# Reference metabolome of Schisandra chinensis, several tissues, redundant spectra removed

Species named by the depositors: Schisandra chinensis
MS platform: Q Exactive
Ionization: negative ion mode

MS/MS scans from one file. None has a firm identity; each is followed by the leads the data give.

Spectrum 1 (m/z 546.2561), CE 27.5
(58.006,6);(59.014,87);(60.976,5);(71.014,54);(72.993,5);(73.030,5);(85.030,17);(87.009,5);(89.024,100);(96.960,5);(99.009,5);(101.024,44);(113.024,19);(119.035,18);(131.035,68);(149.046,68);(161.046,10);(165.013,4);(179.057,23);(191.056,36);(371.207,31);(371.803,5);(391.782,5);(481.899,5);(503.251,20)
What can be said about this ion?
Mass differences fit HNCO to 503.251. Formula candidates: C25H40NO12- (91% of fragment height); C26H44NO7S2- (95% of fragment height). If C25H40NO12-: assigned ions: 503.251 C24H39O11-, 371.207 C19H31O7-, 191.056 C7H11O6-, 179.057 C6H11O6-, 161.046 C6H9O5-, 149.046 C5H9O5-, 131.035 C5H7O4-, 119.035 C4H7O4-, 113.024 C5H5O3-, 101.024 C4H5O3-, 99.009 C4H3O3-, 89.024 C3H5O3-, 87.009 C3H3O3-, 85.030 C4H5O2-, 73.030 C3H5O2-, 72.993 C2HO3-, 71.014 C3H3O2-, 59.014 C2H3O2-. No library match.

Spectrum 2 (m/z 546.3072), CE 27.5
(59.014,6) C2H3O2-;(61.988,100);(121.015,6) C3H5O5-;(331.332,6)
Which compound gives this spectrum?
Best ion formula, uncertain: C30H44NO8-.

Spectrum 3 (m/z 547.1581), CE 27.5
(55.019,2);(57.034,3);(59.014,28) C2H3O2-;(71.014,45) C3H3O2-;(72.993,3);(73.029,9) C3H5O2-;(83.014,7) C4H3O2-;(85.030,14) C4H5O2-;(87.009,36) C3H3O3-;(89.025,11) C3H5O3-;(99.009,5) C4H3O3-;(101.025,21) C4H5O3-;(111.009,8) C5H3O3-;(113.025,11) C5H5O3-;(115.004,52) C4H3O4-;(125.024,5) C6H5O3-;(131.035,7) C5H7O4-;(135.045,4);(139.004,14);(143.035,3);(157.014,27) C6H5O5-;(161.046,21) C6H9O5-;(175.025,100) C6H7O6-;(179.035,3);(179.108,4) C11H15O2-;(191.056,8) C7H11O6-;(295.109,7) C17H15N2O3-;(325.119,2);(327.135,5) C18H19N2O4-;(371.125,11) C19H19N2O6-;(415.234,33);(429.130,5) C21H21N2O8-;(459.224,4);(467.147,6) C24H23N2O8- loss of CH4O4;(485.160,6);(487.134,2)
Best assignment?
Best ion formula, uncertain: C25H27N2O12-.

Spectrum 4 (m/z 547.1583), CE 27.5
(59.014,23) C2H3O2-;(71.014,27) C3H3O2-;(72.993,2);(73.030,7) C3H5O2-;(83.014,7) C4H3O2-;(85.030,5) C4H5O2-;(87.009,33) C3H3O3-;(89.025,10) C3H5O3-;(99.009,7) C4H3O3-;(101.024,8) C4H5O3-;(111.009,7) C5H3O3-;(113.025,4) C5H5O3-;(115.004,58) C4H3O4-;(125.025,8) C6H5O3-;(131.035,5) C5H7O4-;(135.045,15) C8H7O2-;(139.004,15);(149.046,8) C5H9O5-;(157.014,28) C6H5O5-;(161.025,3);(161.046,4);(175.025,100) C6H7O6-;(179.035,14) C9H7O4-;(179.108,3);(191.057,18) C7H11O6-;(280.084,3);(295.109,6) C17H15N2O3-;(327.135,5) C18H19N2O4-;(353.086,3);(371.125,9) C19H19N2O6-;(373.093,4);(415.234,4);(429.132,4);(467.147,4);(485.157,9) C24H25N2O9- loss of CH2O3;(487.136,3)
Best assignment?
Best ion formula, uncertain: C25H27N2O12-.

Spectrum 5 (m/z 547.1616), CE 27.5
(57.035,4) C3H5O-;(59.014,11) C2H3O2-;(61.988,6);(69.009,8);(71.014,12) C3H3O2-;(73.030,4) C3H5O2-;(83.014,7) C4H3O2-;(85.030,4);(89.024,13) C3H5O3-;(101.025,8) C4H5O3-;(109.030,12) C6H5O2-;(113.025,5) C5H5O3-;(123.045,29) C7H7O2-;(125.025,40) C6H5O3-;(131.035,4) C5H7O4-;(147.045,5) C9H7O2-;(149.046,4) C5H9O5-;(151.040,4) C8H7O3-;(167.035,43) C8H7O4-;(176.048,5);(177.019,22) C9H5O4-;(189.019,46);(190.027,9);(191.035,10) C10H7O4-;(203.035,5) C11H7O4-;(205.087,5) C12H13O3-;(216.006,10);(217.014,30);(219.030,12) C11H7O5-;(231.030,8) C12H7O5-;(253.145,8);(341.067,100) C18H13O7-;(342.070,6);(385.130,27) C21H21O7-;(415.233,8);(419.113,6)
What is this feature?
C30H27O10-; most likely C30H28O10 as [M-H]-. No structure assigned.

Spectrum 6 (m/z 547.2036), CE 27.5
(59.014,62) C2H3O2-;(69.022,46);(69.026,11);(71.014,61) C3H3O2-;(73.029,20) C3H5O2-;(74.991,13);(83.014,6) C4H3O2-;(85.030,28) C4H5O2-;(87.009,9) C3H3O3-;(89.025,57) C3H5O3-;(96.960,100);(101.025,49) C4H5O3-;(113.024,20) C5H5O3-;(119.035,9) C4H7O4-;(123.046,6) C7H7O2-;(125.024,10) C6H5O3-;(131.035,34) C5H7O4-;(136.991,14);(149.046,40) C5H9O5-;(161.046,17) C6H9O5-;(167.035,9) C8H7O4-;(179.056,8) C6H11O6-;(179.108,54) C11H15O2-;(191.056,25) C7H11O6-;(203.109,10) C13H15O2-;(205.988,6);(221.121,6);(223.098,63) C12H15O4-;(253.087,10) C16H13O3-;(325.126,7);(373.223,13);(385.147,13);(415.234,15) C21H35O8-;(427.138,12);(503.288,6);(505.266,21)
Best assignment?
C24H35O14-; most likely C24H36O14 as [M-H]-. No structure assigned.

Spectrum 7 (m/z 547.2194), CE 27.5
(59.014,23) C2H3O2-;(69.035,10) C4H5O-;(71.014,19) C3H3O2-;(72.993,8) C2HO3-;(73.029,9) C3H5O2-;(89.025,14) C3H5O3-;(95.051,15) C6H7O-;(97.030,26) C5H5O2-;(101.024,15) C4H5O3-;(109.030,7) C6H5O2-;(109.066,16) C7H9O-;(113.025,14) C5H5O3-;(122.038,9);(123.045,16) C7H7O2-;(125.025,12) C6H5O3-;(125.061,8) C7H9O2-;(127.077,24) C7H11O2-;(137.061,100) C8H9O2-;(149.045,9) C5H9O5-;(163.113,7) C11H15O-;(173.082,9) C8H13O4-;(177.020,15) C9H5O4-;(189.020,24);(189.093,7) C12H13O2-;(216.006,7);(217.015,13);(253.181,12) C15H25O3-;(295.133,8);(339.123,9);(341.067,46) C18H13O7-;(409.152,18) C20H25O9-;(415.236,8);(467.199,13);(511.238,22);(529.242,9);(547.217,37) precursor
What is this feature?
Best ion formula, uncertain: C28H35O11-.

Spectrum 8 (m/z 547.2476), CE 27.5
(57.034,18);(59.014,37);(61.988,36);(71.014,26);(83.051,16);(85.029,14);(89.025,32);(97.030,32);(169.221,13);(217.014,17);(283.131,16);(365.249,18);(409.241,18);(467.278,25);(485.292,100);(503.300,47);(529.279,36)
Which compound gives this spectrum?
Fragments with one fitting formula: 97.030 C5H5O2-, 89.025 C3H5O3-, 85.029 C4H5O2-, 83.051 C5H7O-, 71.014 C3H3O2-, 59.014 C2H3O2-, 57.034 C3H5O-. Formula: undetermined. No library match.

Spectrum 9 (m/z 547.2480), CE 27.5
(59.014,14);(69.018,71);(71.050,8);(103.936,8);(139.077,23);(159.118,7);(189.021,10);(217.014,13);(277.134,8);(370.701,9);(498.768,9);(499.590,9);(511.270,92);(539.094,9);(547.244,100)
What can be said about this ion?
Fragments with one fitting formula: 159.118 C12H15-, 59.014 C2H3O2-. Formula: undetermined. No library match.

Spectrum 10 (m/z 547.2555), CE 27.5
(57.034,17) C3H5O-;(59.014,25) C2H3O2-;(61.988,16);(69.035,15) C4H5O-;(71.014,13) C3H3O2-;(72.993,9) C2HO3-;(73.029,18) C3H5O2-;(79.055,10) C6H7-;(85.066,16) C5H9O-;(89.025,10) C3H5O3-;(93.071,11) C7H9-;(95.050,16) C6H7O-;(97.030,31) C5H5O2-;(109.066,18) C7H9O-;(111.045,16) C6H7O2-;(111.082,17) C7H11O-;(113.025,12) C5H5O3-;(123.082,15) C8H11O-;(125.097,13) C8H13O-;(129.056,34) C6H9O3-;(137.061,48) C8H9O2-;(155.071,13) C8H11O3-;(163.113,9) C11H15O-;(293.155,17) C20H21O2-;(311.167,10) C20H23O3-;(387.230,11);(405.244,31) C27H33O3-;(423.254,12) C27H35O4-;(449.234,45) C28H33O5- loss of CH6O5;(467.243,100);(468.246,9);(485.247,40);(493.221,18);(503.301,11);(511.234,59) C29H35O8- loss of 2 H2O;(529.247,97) C29H37O9- loss of H2O
Which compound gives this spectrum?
Composition C29H39O10-; not identified further.

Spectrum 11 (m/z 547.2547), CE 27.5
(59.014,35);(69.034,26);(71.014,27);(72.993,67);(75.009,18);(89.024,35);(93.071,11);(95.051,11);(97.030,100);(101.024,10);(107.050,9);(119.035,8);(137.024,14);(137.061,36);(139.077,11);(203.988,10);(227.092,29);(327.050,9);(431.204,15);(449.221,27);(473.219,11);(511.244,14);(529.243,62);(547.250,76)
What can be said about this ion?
Fragments with one fitting formula: 119.035 C4H7O4-, 107.050 C7H7O-, 101.024 C4H5O3-, 97.030 C5H5O2-, 95.051 C6H7O-, 93.071 C7H9-, 89.024 C3H5O3-, 75.009 C2H3O3-, 72.993 C2HO3-, 71.014 C3H3O2-, 69.034 C4H5O-, 59.014 C2H3O2-. Formula: undetermined. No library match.

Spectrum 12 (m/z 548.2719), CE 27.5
(57.034,8) C3H5O-;(59.014,34) C2H3O2-;(61.988,9);(71.014,45) C3H3O2-;(72.993,13) C2HO3-;(73.029,22) C3H5O2-;(75.009,12) C2H3O3-;(83.014,11) C4H3O2-;(85.030,31) C4H5O2-;(89.025,12) C3H5O3-;(95.014,8) C5H3O2-;(97.030,13) C5H5O2-;(99.009,11) C4H3O3-;(101.024,43) C4H5O3-;(109.066,13) C7H9O-;(113.024,19) C5H5O3-;(125.024,8) C6H5O3-;(131.035,58) C5H7O4-;(137.061,27) C8H9O2-;(138.065,11);(145.995,8);(159.030,8) C6H7O5-;(161.046,22) C6H9O5-;(362.043,7);(373.224,100) C19H33O7-;(505.260,31)
Which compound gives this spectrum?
Best ion formula, uncertain: C25H42NO12-.

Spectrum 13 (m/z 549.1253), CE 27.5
(59.014,3);(96.960,5);(151.004,2);(211.039,2);(227.035,39) C13H7O4-;(228.039,2);(229.051,3);(255.030,70);(256.036,7);(284.033,100) C15H8O6-•;(285.039,21);(399.072,2);(549.125,72) precursor
What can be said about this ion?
Tentatively O=c1c(OC2OC(CO)C(O)C2OC2OCC(O)C(O)C2O)c(-c2ccc(O)cc2)oc2cc(O)cc(O)c12 or a related isomer (C25H26O14, [M-H]-). Class: Flavonoids.
Chance of each structure for C25H26O14 [M-H]-: O=c1c(OC2OC(CO)C(O)C2OC2OCC(O)C(O)C2O)c(-c2ccc(O)cc2)oc2cc(O)cc(O)c12, p=35% | other, p=65%

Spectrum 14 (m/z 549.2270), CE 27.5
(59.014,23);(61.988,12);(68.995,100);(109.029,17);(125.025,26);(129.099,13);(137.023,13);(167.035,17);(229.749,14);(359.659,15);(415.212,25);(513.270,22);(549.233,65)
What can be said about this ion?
Fragments with one fitting formula: 125.025 C6H5O3-, 109.029 C6H5O2-, 59.014 C2H3O2-. Formula: undetermined. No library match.

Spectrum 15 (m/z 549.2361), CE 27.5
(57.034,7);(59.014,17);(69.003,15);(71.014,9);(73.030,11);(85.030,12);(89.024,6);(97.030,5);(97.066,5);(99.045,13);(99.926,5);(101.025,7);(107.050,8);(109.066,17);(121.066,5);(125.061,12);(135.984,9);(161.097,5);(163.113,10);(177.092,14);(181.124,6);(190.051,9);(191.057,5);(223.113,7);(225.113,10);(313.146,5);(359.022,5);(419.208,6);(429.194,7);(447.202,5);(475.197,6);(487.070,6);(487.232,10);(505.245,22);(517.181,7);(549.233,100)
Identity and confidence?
Fragments with one fitting formula: 163.113 C11H15O-, 125.061 C7H9O2-, 121.066 C8H9O-, 109.066 C7H9O-, 107.050 C7H7O-, 101.025 C4H5O3-, 99.045 C5H7O2-, 97.066 C6H9O-, 97.030 C5H5O2-, 89.024 C3H5O3-, 85.030 C4H5O2-, 73.030 C3H5O2-, 71.014 C3H3O2-, 59.014 C2H3O2-, 57.034 C3H5O-. Formula: undetermined. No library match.

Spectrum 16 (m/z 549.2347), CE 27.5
(57.034,3) C3H5O-;(59.014,16) C2H3O2-;(71.014,9) C3H3O2-;(71.050,4) C4H7O-;(73.030,14) C3H5O2-;(85.030,5) C4H5O2-;(89.025,8) C3H5O3-;(97.030,5) C5H5O2-;(99.926,3);(101.024,7) C4H5O3-;(109.066,14) C7H9O-;(113.024,3) C5H5O3-;(116.929,20);(133.066,3) C9H9O-;(137.061,4) C8H9O2-;(159.081,4) C11H11O-;(161.046,5) C6H9O5-;(161.061,4) C10H9O2-;(161.097,3) C11H13O-;(163.113,14) C11H15O-;(177.092,2) C11H13O2-;(191.056,4) C7H11O6-;(195.066,5) C10H11O4-;(207.102,4);(225.112,3);(227.034,5);(255.030,10);(284.033,12) C15H8O6-•;(285.038,4);(369.227,4);(387.237,5);(417.250,8);(461.251,3);(475.196,4);(505.246,8) C27H37O9- loss of CO2;(549.233,100) precursor
Which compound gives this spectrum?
Composition C28H37O11-; not identified further.
